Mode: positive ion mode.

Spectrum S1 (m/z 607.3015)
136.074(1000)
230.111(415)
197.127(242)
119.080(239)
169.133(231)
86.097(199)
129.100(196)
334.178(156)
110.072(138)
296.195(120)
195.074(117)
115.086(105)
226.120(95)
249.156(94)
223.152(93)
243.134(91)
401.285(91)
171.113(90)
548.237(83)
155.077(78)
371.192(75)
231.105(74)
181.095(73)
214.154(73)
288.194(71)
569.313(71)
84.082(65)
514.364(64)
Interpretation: By mass alone: 119.080 C4H11N2O2+, 115.086 C5H11N2O+, 86.097 C5H12N+. Retention time: 295 s.

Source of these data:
Source given for the study: food metagenome
Mass spectrometer: maXis
Extract: ethanol-water
Material: food
Method: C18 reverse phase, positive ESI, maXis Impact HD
Study: GFOP - Food - Plate1-26;28
